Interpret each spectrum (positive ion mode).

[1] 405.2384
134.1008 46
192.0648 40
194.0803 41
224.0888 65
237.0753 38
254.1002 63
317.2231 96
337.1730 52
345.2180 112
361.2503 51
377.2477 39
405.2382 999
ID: Tentative composition C22H33N2O5+. Confidence 0.62. Retention 4.8 min.
Candidates for C22H32N2O5 [M+H]+, with the chance of each: benzquinamide, CCN(CC)C(=O)C1CN2CCc3cc(OC)c(OC)cc3C2CC1OC(C)=O (0.29); other (0.71)
Assigned peaks: 192.0648: C10H10NO3+; 194.0803: C10H12NO3+; 237.0753: C12H13O5+; 254.1002: C12H16NO5+; 317.2231: C19H29N2O2+ loss of C3H4O3; 337.1730: C17H25N2O5+ loss of C5H8; 345.2180: C20H29N2O3+ loss of C2H4O2; 405.2382: C22H33N2O5+ (precursor)

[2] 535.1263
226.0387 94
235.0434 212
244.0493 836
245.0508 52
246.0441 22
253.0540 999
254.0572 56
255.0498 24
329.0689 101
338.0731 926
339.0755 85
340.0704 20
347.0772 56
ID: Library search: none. Candidate ion formulas, none certain: C25H27O11S+ (score 0.21, explains 96%). Retention 5.1 min.

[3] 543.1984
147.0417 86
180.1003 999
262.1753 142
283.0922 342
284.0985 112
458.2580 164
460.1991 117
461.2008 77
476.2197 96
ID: The ion is C30H32NaO8+. Another ion of the same compound would help confirm this. Retention 5.3 min.

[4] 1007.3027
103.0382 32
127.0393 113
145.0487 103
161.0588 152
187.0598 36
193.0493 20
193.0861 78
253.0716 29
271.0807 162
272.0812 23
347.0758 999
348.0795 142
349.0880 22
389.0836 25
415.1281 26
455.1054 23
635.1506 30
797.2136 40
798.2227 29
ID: Tentative composition C46H55O25+. Confidence 0.52. Retention 4.4 min.
Assigned peaks: 127.0393: C6H7O3+; 145.0487: C6H9O4+; 161.0588: C10H9O2+; 193.0861: C11H13O3+; 271.0807: C12H15O7+; 347.0758: C17H15O8+; 797.2136: C35H41O21+

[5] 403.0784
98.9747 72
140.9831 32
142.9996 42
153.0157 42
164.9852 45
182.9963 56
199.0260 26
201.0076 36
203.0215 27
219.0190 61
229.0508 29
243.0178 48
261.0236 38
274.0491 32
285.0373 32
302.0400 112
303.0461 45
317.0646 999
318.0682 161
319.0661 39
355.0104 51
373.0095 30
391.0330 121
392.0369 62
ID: Likely metal adduct ion. Confidence 0.55. Retention 4.4 min.

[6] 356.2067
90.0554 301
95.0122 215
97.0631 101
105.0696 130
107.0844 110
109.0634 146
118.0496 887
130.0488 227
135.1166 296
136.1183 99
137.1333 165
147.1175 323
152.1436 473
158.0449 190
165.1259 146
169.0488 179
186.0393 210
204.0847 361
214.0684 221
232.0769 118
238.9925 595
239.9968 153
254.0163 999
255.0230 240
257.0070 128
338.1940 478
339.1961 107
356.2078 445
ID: Tentative composition C18H30NO6+. Confidence 0.64. Retention 4.6 min.
Assigned peaks: 90.0554: C3H8NO2+; 95.0122: C5H3O2+; 97.0631: C6H9O+; 105.0696: C8H9+; 107.0844: C8H11+; 109.0634: C7H9O+; 118.0496: C4H8NO3+; 130.0488: C5H8NO3+; 135.1166: C10H15+; 147.1175: C11H15+; 152.1436: C10H18N+; 158.0449: C6H8NO4+; 165.1259: C11H17O+; 169.0488: C8H9O4+; 186.0393: C7H8NO5+; 204.0847: C8H14NO5+; 338.1940: C18H28NO5+ loss of H2O; 356.2078: C18H30NO6+ (precursor)

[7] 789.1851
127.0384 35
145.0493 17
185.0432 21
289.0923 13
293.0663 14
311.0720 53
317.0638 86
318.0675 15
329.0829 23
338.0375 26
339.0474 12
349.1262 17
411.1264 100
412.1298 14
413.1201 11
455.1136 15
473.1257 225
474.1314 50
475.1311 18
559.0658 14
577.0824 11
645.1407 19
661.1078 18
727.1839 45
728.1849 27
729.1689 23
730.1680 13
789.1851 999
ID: C34H38NaO20+; most likely C34H38O20 as [M+Na]+. No structure assigned. Another ion of the same compound would help confirm this. Confidence 0.81. Retention 4.4 min.
Assigned peaks: 127.0384: C6H7O3+; 145.0493: C6H9O4+; 185.0432: C8H9O5+; 289.0923: C12H17O8+; 293.0663: C14H13O7+; 311.0720: C12H16NaO8+; 727.1839: C33H36NaO17+ loss of CH2O3; 729.1689: C34H33O18+ loss of H5NaO2; 789.1851: C34H38NaO20+ (precursor)

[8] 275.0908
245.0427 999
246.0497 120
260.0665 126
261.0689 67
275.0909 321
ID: C15H15O5+; most likely C15H14O5 as [M+H]+. No structure assigned. Confidence 0.77. Retention 5.0 min.
Candidates for C15H14O5 [M+H]+, with the chance of each: 6-hydroxy-5-methoxy-2,2-dimethylpyrano[3,2-g]chromen-8-one, COc1c2c(cc3oc(=O)cc(O)c13)OC(C)(C)C=C2 (0.10); 4,9-dimethoxy-6,7-dimethylfuro[3,2-g]chromen-5-one, COc1c2occc2c(OC)c2c(=O)c(C)c(C)oc12 (0.03); other (0.87)
Assigned peaks: 245.0427: C13H9O5+ loss of C2H6; 275.0909: C15H15O5+ (precursor)

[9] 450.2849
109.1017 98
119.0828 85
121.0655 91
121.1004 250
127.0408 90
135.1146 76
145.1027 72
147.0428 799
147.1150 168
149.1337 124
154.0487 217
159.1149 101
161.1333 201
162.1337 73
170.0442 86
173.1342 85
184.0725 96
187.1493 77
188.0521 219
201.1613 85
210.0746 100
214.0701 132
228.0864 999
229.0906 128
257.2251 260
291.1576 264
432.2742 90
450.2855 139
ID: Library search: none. No confident formula. Small ions: 121.1004 C9H13+, 121.0655 C8H9O+, 109.1017 C8H13+. Retention 4.2 min.

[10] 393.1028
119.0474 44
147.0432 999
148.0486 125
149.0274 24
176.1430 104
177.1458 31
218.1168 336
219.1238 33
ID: The ion is C15H21O12+. A better scan would help confirm this. Confidence 0.94. Retention 4.7 min.
Assigned peaks: 147.0432: C9H7O2+

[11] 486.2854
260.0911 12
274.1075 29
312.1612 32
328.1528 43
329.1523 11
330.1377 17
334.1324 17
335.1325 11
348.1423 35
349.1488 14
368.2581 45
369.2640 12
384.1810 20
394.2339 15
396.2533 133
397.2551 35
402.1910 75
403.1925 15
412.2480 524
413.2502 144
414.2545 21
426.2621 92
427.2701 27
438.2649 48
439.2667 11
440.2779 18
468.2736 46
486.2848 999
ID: Tentative composition C28H40NO6+. Confidence 0.53. Retention 5.5 min.
Assigned peaks: 274.1075: C15H16NO4+; 328.1528: C19H22NO4+; 348.1423: C18H22NO6+; 368.2581: C24H34NO2+; 396.2533: C25H34NO3+ loss of C3H6O3; 402.1910: C22H28NO6+ loss of C6H12; 412.2480: C25H34NO4+ loss of C3H6O2; 426.2621: C26H36NO4+ loss of C2H4O2; 438.2649: C27H36NO4+ loss of CH4O2; 468.2736: C28H38NO5+ loss of H2O; 486.2848: C28H40NO6+ (precursor)

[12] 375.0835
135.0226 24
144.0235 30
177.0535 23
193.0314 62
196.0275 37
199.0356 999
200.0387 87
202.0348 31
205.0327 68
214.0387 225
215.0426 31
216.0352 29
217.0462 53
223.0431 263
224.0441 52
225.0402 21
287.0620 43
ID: Tentative composition C20H16NaO6+. Confidence 0.53. Retention 4.5 min.
Assigned peaks: 199.0356: C10H8NaO3+; 217.0462: C10H10NaO4+

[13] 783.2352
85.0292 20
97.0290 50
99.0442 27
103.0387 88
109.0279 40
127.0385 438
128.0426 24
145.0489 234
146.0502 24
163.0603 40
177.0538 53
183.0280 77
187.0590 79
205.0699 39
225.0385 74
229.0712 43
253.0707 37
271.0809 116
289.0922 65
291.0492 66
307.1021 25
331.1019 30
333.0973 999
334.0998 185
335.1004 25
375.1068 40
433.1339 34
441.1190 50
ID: Tentative composition C35H43O20+. Confidence 0.85. Retention 4.6 min.
Assigned peaks: 97.0290: C5H5O2+; 103.0387: C4H7O3+; 109.0279: C6H5O2+; 127.0385: C6H7O3+; 145.0489: C6H9O4+; 163.0603: C6H11O5+; 177.0538: C10H9O3+; 183.0280: C8H7O5+; 187.0590: C8H11O5+; 225.0385: C10H9O6+; 229.0712: C10H13O6+; 271.0809: C12H15O7+; 289.0922: C12H17O8+; 291.0492: C14H11O7+; 333.0973: C17H17O7+; 375.1068: C19H19O8+

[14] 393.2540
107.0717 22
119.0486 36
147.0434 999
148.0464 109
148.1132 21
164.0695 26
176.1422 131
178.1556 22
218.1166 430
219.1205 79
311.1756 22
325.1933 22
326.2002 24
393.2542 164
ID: Tentative composition C25H33N2O2+. Confidence 0.70. Retention 4.7 min.
Assigned peaks: 147.0434: C9H7O2+; 176.1422: C12H18N+; 218.1166: C13H16NO2+; 393.2542: C25H33N2O2+ (precursor)

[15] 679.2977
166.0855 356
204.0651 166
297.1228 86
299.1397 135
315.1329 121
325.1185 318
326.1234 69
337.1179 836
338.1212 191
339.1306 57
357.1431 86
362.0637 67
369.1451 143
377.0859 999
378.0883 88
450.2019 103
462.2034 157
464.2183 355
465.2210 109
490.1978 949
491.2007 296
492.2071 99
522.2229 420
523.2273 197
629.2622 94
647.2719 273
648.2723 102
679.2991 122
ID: Tentatively Hv-NCC-1, COC(=O)C1C(=O)c2c([nH]c(Cc3[nH]c(C=O)c(C)c3CCO)c2C)C1c1[nH]c(CC2NC(=O)C(C(O)CO)=C2C)c(C)c1CCC(=O)O (C35H42N4O10, [M+H]+). Class: Tetrapyrroles and derivatives. Confidence 0.67. Retention 4.3 min.
Candidates for C35H42N4O10 [M+H]+, with the chance of each: Hv-NCC-1, COC(=O)C1C(=O)c2c([nH]c(Cc3[nH]c(C=O)c(C)c3CCO)c2C)C1c1[nH]c(CC2NC(=O)C(C(O)CO)=C2C)c(C)c1CCC(=O)O (0.67); other (0.33)
Assigned peaks: 166.0855: C9H12NO2+; 204.0651: C11H10NO3+; 297.1228: C17H17N2O3+; 315.1329: C17H19N2O4+; 337.1179: C19H17N2O4+; 357.1431: C19H21N2O5+; 362.0637: C20H12NO6+; 629.2622: C34H37N4O8+ loss of CH6O2; 647.2719: C34H39N4O9+ loss of CH4O; 679.2991: C35H43N4O10+ (precursor)

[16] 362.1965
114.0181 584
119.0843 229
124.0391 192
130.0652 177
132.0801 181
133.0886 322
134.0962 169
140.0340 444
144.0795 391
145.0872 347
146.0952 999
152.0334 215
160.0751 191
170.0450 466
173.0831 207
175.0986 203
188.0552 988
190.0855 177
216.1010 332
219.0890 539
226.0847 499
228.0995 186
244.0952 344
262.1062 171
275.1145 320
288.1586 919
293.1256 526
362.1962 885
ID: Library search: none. Candidate ion formulas, none certain: C20H28NO5+ (score 0.69, explains 95%). Assuming C20H28NO5+: main product ions: 288.1586 C17H22NO3+, 262.1062 C14H16NO4+, 244.0952 C14H14NO3+, 228.0995 C14H14NO2+, 216.1010 C13H14NO2+, 190.0855 C11H12NO2+, 188.0552 C7H10NO5+, 170.0450 C7H8NO4+, 160.0751 C10H10NO+, 152.0334 C7H6NO3+, 146.0952 C10H12N+, 144.0795 C10H10N+, 140.0340 C6H6NO3+, 134.0962 C9H12N+, 132.0801 C9H10N+, 130.0652 C9H8N+, 124.0391 C6H6NO2+, 119.0843 C9H11+, 114.0181 C4H4NO3+. Retention 5.5 min.

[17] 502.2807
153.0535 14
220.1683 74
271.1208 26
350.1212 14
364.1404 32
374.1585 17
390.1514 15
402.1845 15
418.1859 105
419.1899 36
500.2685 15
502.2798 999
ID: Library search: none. Candidate ion formulas, none certain: C28H40NO7+ (score 0.36, explains 87%). Retention 5.1 min.

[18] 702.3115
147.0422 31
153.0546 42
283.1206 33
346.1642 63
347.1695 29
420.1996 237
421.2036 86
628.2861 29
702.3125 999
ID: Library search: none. Candidate ion formulas, none certain: C36H48NO13+ (score 0.16, explains 100%). Retention 5.0 min.

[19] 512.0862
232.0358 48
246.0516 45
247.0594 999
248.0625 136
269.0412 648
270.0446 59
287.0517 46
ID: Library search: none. Candidate ion formulas, none certain: C21H22NO12S+ (score 0.16, explains 100%). Retention 5.2 min.

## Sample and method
Source given for the study: food metagenome
Mass spectrometer: maXis
Preparation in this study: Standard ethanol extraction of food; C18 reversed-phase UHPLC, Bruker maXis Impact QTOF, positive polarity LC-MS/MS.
Sample: extract: ethanol; material: Lemon_peel; method: C18 UHPLC, positive mode, maXis Impact
Title: GFOP - Food - plate26 fruit/veg mixed
Tags: GFOP, food, fruit, mixed foods
Repository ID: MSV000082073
